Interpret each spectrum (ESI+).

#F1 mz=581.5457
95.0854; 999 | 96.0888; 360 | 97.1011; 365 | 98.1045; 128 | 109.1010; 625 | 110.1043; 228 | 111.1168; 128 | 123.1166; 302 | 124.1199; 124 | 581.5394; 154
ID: Small ions: 123.1166 C9H15+, 111.1168 C8H15+, 109.1010 C8H13+, 97.1011 C7H13+, 95.0854 C7H11+. Ranked ion formulas (unconfirmed): C37H73O4+ 0.17. RT 63.6 min.

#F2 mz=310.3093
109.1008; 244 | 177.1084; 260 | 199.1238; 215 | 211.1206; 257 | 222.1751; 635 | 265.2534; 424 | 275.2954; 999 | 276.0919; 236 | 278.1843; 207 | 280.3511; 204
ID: Best ion formula, uncertain: C20H40NO+. RT 24.0 min.

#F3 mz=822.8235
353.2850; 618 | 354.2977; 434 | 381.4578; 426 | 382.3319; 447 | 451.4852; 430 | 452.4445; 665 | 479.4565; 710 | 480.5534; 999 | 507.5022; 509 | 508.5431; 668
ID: Best ion formula, uncertain: C53H108NO4+. RT 74.4 min.

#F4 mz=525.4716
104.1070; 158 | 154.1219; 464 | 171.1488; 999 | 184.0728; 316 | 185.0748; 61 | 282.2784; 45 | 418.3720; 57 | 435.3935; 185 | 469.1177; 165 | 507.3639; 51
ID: Small ions: 171.1488 C9H19N2O+, 104.1070 C5H14NO+. RT 24.7 min.

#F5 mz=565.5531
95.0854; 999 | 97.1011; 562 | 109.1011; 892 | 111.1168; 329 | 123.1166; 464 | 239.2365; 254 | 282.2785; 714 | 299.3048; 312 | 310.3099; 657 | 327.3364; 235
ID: Small ions: 123.1166 C9H15+, 111.1168 C8H15+, 109.1011 C8H13+, 97.1011 C7H13+, 95.0854 C7H11+. RT 65.5 min.

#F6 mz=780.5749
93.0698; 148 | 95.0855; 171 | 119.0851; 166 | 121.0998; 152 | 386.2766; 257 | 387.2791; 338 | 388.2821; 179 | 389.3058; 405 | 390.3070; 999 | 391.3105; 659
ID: Small ions: 119.0851 C9H11+, 95.0855 C7H11+, 93.0698 C7H9+. RT 57.4 min.

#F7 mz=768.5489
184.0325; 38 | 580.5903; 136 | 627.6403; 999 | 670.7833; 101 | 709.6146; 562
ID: Best ion formula, uncertain: C43H79NO8P+. Much of the strong signal is not assigned to this ion. RT 57.1 min.

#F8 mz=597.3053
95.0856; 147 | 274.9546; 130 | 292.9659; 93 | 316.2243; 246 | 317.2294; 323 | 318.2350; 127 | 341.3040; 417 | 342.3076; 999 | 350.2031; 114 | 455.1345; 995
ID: Small ions: 95.0856 C7H11+. RT 24.1 min.

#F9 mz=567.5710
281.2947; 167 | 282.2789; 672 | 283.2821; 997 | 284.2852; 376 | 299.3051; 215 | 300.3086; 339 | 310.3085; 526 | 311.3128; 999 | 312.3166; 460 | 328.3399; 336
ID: The ion is C36H73N2O2+. What was isolated is the M+2 isotope of that ion. RT 60.1 min.

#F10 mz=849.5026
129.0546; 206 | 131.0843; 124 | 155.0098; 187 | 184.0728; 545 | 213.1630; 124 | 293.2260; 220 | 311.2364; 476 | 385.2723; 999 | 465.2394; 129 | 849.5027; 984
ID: Small ions: 129.0546 C6H9O3+. RT 34.9 min.

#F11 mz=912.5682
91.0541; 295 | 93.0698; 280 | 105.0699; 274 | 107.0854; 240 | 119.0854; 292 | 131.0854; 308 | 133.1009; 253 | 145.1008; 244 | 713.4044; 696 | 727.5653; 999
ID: Tentatively the lipid PI 40:6 (C49H83O13P, [M+H]+). What was isolated is the M+1 isotope of that ion. RT 48.5 min.

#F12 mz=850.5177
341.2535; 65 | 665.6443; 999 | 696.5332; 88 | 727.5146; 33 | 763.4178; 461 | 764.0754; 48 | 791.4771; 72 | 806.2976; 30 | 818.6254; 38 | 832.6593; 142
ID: Best ion formula, uncertain: C46H77NO11P+. This scan alone may not settle the call. Much of the strong signal is not assigned to this ion. RT 38.1 min.

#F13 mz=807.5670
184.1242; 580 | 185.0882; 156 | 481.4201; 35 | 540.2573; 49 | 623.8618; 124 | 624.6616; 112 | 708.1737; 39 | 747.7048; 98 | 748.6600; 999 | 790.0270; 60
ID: Best ion formula, uncertain: C46H81NO8P+. What was isolated is the M+1 isotope of that ion. RT 51.9 min.

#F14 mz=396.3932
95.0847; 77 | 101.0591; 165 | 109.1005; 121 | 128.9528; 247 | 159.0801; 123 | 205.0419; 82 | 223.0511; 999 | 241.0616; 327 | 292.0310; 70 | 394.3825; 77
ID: Small ions: 109.1005 C8H13+, 95.0847 C7H11+. RT 36.8 min.

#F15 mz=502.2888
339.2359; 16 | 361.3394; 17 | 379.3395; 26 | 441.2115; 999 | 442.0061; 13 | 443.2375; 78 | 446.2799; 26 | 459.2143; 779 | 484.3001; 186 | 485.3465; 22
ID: The ion is C23H46NNaO7P+. This scan alone may not settle the call. Much of the strong signal is not assigned to this ion. RT 20.3 min.

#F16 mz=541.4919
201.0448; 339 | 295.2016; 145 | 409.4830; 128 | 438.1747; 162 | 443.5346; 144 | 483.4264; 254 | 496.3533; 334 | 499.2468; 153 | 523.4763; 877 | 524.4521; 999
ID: Best ion formula, uncertain: C32H65N2O4+. RT 43.6 min.

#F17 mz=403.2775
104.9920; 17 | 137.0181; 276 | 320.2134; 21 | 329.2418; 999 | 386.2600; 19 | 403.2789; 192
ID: Ranked ion formulas (unconfirmed): C22H44O2PS+ 0.14. RT 30.4 min.

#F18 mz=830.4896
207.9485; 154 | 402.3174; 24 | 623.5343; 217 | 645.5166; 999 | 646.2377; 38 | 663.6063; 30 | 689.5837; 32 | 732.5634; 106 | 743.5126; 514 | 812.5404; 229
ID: Best ion formula, uncertain: C44H74NNaO10P+. This scan alone may not settle the call. RT 43.6 min.

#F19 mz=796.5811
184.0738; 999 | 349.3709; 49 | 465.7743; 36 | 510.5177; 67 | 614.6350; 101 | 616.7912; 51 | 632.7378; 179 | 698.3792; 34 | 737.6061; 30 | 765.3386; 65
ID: Best ion formula, uncertain: C45H83NO8P+. Likely class: Glycerophospholipids. RT 53.3 min.
Assigned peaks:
184.0738 = C5H15NO4P+

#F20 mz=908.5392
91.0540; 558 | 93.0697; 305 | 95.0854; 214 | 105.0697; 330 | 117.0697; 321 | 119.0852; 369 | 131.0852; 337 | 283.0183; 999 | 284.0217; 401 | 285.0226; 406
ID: Small ions: 131.0852 C10H11+, 119.0852 C9H11+, 117.0697 C9H9+, 105.0697 C8H9+, 95.0854 C7H11+, 93.0697 C7H9+, 91.0540 C7H7+. RT 42.8 min.

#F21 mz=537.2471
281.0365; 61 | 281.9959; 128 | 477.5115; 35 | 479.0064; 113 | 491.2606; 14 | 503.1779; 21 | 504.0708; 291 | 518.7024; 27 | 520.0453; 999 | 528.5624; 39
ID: Reads as siloxane background ion. This scan alone may not settle the call. RT 16.0 min.

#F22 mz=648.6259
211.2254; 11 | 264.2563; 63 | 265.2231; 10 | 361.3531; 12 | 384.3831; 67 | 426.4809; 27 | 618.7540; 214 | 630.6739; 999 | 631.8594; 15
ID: The ion is C42H82NO3+. This scan alone may not settle the call. Much of the strong signal is not assigned to this ion. RT 64.9 min.

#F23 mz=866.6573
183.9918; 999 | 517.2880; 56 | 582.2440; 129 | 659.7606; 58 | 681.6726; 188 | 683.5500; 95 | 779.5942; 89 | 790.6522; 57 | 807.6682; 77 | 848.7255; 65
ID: Tentatively the lipid PC 40:1 (C48H94NO8P, [M+Na]+). RT 59.1 min.
Assigned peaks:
517.2880 = C24H47NaO8P+
681.6726 = C44H89O4+ loss of C4H5NNaO4P

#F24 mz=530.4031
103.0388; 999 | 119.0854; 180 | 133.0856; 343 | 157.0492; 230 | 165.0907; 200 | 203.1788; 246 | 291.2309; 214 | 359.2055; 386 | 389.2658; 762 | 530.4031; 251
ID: Likely formula C29H52O7 ([M+NH4]+, ion C29H56NO7+). RT 16.5 min.
Assigned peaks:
103.0388 = C4H7O3+
119.0854 = C9H11+
157.0492 = C7H9O4+
165.0907 = C10H13O2+
203.1788 = C15H23+
291.2309 = C19H31O2+
359.2055 = C18H31O7+ loss of C11H25N
530.4031 = C29H56NO7+ precursor
Candidates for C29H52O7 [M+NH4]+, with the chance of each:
CCCCCCCCCc1ccc(OCCOCCOCCOCCOCCOCCOCC)cc1 0.07
CCCCCCCCCCCc1ccc(OCCOCCOCCOCCOCCOCCO)cc1 (in silico) 0.03
CC(C)OCCOCCOCCOCCOCCOCCOc1ccc(C(C)(C)CC(C)(C)C)cc1 (in silico) 0.03
not listed 0.87

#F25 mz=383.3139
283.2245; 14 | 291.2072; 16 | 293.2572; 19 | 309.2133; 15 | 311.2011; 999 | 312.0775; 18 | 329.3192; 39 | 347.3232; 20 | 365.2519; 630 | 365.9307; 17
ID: The ion is C23H43O4+. This scan alone may not settle the call. Much of the strong signal is not assigned to this ion. RT 34.5 min.

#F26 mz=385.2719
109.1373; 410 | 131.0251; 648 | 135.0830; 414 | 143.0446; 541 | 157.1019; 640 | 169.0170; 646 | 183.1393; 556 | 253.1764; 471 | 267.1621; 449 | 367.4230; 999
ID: The ion is C25H37O3+. This scan alone may not settle the call. Much of the strong signal is not assigned to this ion. RT 36.2 min.

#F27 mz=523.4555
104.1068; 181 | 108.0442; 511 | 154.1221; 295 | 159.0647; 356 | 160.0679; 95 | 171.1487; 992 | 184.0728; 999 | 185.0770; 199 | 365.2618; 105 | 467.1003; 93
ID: Small ions: 171.1487 C9H19N2O+, 108.0442 C6H6NO+, 104.1068 C5H14NO+. RT 21.5 min.

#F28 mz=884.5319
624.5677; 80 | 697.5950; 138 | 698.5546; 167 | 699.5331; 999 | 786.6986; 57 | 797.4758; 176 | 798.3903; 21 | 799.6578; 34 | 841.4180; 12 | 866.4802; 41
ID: Best ion formula, uncertain: C46H78NO15+. This scan alone may not settle the call. RT 40.5 min.

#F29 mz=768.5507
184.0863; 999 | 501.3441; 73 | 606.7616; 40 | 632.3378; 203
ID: Best ion formula, uncertain: C43H79NO8P+. RT 49.7 min.

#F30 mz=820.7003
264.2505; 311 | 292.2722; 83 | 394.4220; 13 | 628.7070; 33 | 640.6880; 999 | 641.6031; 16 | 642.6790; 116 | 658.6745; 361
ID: Likely formula C50H95NO8 ([M+H-H2O]+, ion C50H94NO7+). Likely class: Sphingolipids. This scan alone may not settle the call. RT 63.3 min.

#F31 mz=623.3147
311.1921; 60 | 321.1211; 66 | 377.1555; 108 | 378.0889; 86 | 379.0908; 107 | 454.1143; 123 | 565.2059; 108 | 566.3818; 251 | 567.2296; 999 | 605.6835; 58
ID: Best ion formula, uncertain: C33H51O7P2+. What was isolated is the M+2 isotope of that ion. RT 38.3 min.

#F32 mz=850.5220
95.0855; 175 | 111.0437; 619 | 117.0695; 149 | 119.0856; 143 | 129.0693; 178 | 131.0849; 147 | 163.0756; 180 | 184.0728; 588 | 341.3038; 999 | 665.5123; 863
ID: Small ions: 131.0849 C10H11+, 129.0693 C10H9+, 119.0856 C9H11+, 117.0695 C9H9+, 111.0437 C6H7O2+, 95.0855 C7H11+. RT 42.7 min.

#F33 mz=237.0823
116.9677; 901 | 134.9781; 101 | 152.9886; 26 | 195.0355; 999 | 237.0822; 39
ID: Reads as calcium adduct ion (CaC8H21O3S+). RT 42.7 min.

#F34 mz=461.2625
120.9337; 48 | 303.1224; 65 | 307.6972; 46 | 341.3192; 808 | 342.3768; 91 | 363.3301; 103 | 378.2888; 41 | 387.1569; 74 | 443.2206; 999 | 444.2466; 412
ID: The ion is C21H43NaO7P+. This scan alone may not settle the call. RT 24.0 min.

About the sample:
Organism: Mus musculus
Acquired on: LTQ Orbitrap Velos
Preparation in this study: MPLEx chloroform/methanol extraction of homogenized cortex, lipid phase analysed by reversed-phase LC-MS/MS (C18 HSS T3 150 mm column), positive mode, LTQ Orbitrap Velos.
This injection: time: 2 days; material: brain cortex; method: LC-MS/MS lipidomics, positive mode, C18 150 mm; extract: MPLEx chloroform/methanol, lipid phase; treatment: wild-type West Nile virus; strain: C57BL/6J
Project: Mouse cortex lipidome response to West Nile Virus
